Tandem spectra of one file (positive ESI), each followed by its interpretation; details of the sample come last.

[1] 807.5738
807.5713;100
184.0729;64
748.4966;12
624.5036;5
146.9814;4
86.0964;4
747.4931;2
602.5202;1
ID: Precursor loses C3H9N to 748.4966. Small ions: 86.0964 C5H12N+. No formula scored well. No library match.

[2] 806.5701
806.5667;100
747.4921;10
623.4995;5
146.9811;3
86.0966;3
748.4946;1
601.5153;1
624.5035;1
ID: Probably PC 36:3, C44H82NO8P, as [M+Na]+.
Annotated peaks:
  86.0966: C5H12N+
  146.9811: C2H5NaO4P+
  747.4921: C41H73NaO8P+ (C3H9N lost)
  806.5667: C44H82NNaO8P+ (precursor)

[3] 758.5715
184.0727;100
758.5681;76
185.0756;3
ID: Tentatively the lipid PC 34:2 (C42H80NO8P, [M+H]+).
Annotated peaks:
  184.0727: C5H15NO4P+
  758.5681: C42H81NO8P+ (precursor)

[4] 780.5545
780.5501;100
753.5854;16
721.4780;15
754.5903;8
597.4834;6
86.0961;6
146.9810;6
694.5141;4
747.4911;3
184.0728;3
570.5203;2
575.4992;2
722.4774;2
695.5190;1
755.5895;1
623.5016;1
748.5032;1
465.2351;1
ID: Ion formula probably C44H79NO8P+.
Annotated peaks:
  86.0961: C5H12N+
  184.0728: C5H15NO4P+
  575.4992: C37H67O4+
  694.5141: C40H73NO6P+ (C4H6O2 lost)
  721.4780: C41H70O8P+ (C3H9N lost)
  722.4774: C40H69NO8P+ (C4H10 lost)
  780.5501: C44H79NO8P+ (precursor)

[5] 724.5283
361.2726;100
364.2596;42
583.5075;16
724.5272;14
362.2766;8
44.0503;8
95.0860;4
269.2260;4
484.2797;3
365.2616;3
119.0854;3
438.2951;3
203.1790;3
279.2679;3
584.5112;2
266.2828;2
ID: Tentatively the lipid PE O-36:5 (C41H74NO7P, [M+H]+).
Annotated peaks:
  44.0503: C2H6N+
  361.2726: C23H37O3+
  364.2596: C18H39NO4P+
  583.5075: C39H67O3+
  724.5272: C41H75NO7P+ (precursor)

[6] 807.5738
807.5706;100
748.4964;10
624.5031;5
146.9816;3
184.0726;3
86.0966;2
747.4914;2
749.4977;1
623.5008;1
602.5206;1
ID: Precursor loses C3H9N to 748.4964. Small ions: 86.0966 C5H12N+. No formula scored well. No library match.

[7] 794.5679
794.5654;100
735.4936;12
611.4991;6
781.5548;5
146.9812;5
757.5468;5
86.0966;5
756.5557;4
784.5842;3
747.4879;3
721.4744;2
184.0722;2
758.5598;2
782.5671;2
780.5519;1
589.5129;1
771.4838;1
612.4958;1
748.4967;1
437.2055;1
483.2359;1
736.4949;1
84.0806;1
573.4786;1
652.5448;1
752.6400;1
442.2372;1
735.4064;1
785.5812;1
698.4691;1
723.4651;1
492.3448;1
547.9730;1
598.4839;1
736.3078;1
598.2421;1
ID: Precursor loses C3H9N to 735.4936. Small ions: 86.0966 C5H12N+, 84.0806 C5H10N+. No formula scored well. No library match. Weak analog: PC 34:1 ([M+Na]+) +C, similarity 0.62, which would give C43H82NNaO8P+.

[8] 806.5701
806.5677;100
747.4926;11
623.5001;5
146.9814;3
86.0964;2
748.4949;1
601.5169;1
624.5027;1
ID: Probably PC 36:3, C44H82NO8P, as [M+Na]+.
Annotated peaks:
  86.0964: C5H12N+
  146.9814: C2H5NaO4P+
  747.4926: C41H73NaO8P+ (C3H9N lost)
  806.5677: C44H82NNaO8P+ (precursor)

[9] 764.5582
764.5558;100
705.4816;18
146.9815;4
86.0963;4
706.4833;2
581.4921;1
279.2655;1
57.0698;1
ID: Ion formula probably C42H80NNaO7P+. Class: Glycerophospholipids.
Annotated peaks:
  86.0963: C5H12N+
  146.9815: C2H5NaO4P+
  279.2655: C17H36NaO+
  705.4816: C39H71NaO7P+ (C3H9N lost)
  764.5558: C42H80NNaO7P+ (precursor)

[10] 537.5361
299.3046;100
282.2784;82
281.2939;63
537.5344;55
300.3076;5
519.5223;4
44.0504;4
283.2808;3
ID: Tentatively N-[2-(hexadecanoylamino)ethyl]hexadecanamide, CCCCCCCCCCCCCCCC(=O)NCCNC(=O)CCCCCCCCCCCCCCC or a related isomer (C34H68N2O2, [M+H]+). Class: Fatty Acyls.
Candidates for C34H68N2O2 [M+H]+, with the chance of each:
  N-[2-(hexadecanoylamino)ethyl]hexadecanamide, CCCCCCCCCCCCCCCC(=O)NCCNC(=O)CCCCCCCCCCCCCCC (67%)
  none of these (33%)
Annotated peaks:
  281.2939: C18H37N2+
  282.2784: C18H36NO+
  299.3046: C18H39N2O+
  519.5223: C34H67N2O+ (H2O lost)
  537.5344: C34H69N2O2+ (precursor)

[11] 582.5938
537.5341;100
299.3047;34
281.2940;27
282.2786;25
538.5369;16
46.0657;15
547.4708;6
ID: [M+NH4]+ of C36H72N2O2; probably N-[2-(hexadecanoylamino)ethyl]octadecanamide, CCCCCCCCCCCCCCCCCC(=O)NCCNC(=O)CCCCCCCCCCCCCCC or a near isomer.
Candidates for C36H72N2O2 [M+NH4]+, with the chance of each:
  N-[2-(hexadecanoylamino)ethyl]octadecanamide, CCCCCCCCCCCCCCCCCC(=O)NCCNC(=O)CCCCCCCCCCCCCCC (73%)
  none of these (27%)
Annotated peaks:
  46.0657: C2H8N+
  281.2940: C18H37N2+
  282.2786: C18H36NO+
  299.3047: C18H39N2O+
  537.5341: C34H69N2O2+ (C2H7N lost)

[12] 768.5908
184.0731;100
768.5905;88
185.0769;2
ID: The ion is C44H83NO7P+. Class: Glycerophospholipids.
Annotated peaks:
  184.0731: C5H15NO4P+
  768.5905: C44H83NO7P+ (precursor)

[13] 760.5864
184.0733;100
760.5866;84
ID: Ion C42H83NO8P+, likely [M+H]+ of C42H82NO8P; structure open. Class: Glycerophospholipids.
Annotated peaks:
  184.0733: C5H15NO4P+
  760.5866: C42H83NO8P+ (precursor)

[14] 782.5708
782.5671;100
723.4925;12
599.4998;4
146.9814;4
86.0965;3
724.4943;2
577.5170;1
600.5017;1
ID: Ion formula probably C42H82NNaO8P+. Class: Glycerophospholipids.
Annotated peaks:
  86.0965: C5H12N+
  146.9814: C2H5NaO4P+
  723.4925: C39H73NaO8P+ (C3H9N lost)
  782.5671: C42H82NNaO8P+ (precursor)

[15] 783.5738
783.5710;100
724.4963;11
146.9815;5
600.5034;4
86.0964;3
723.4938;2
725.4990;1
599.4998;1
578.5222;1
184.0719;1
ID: Precursor loses C3H9N to 724.4963. Small ions: 86.0964 C5H12N+. No formula scored well. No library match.

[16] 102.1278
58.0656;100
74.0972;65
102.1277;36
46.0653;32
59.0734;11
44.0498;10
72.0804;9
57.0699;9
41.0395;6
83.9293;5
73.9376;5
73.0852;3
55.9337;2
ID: Likely Triethylamine, CCN(CC)CC (C6H15N, [M+H]+). Class: Organonitrogen compounds.
Candidates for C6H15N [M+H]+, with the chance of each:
  Triethylamine, CCN(CC)CC (80%)
  none of these (20%)
Annotated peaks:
  41.0395: C3H5+ (C3H11N lost)
  44.0498: C2H6N+ (C4H10 lost)
  46.0653: C2H8N+ (C4H8 lost)
  57.0699: C4H9+ (C2H7N lost)
  58.0656: C3H8N+ (C3H8 lost)
  72.0804: C4H10N+ (C2H6 lost)
  74.0972: C4H12N+ (C2H4 lost)
  102.1277: C6H16N+ (precursor)

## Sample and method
Species: Homo sapiens
Instrument: 6545 Q-TOF LC/MS
Project: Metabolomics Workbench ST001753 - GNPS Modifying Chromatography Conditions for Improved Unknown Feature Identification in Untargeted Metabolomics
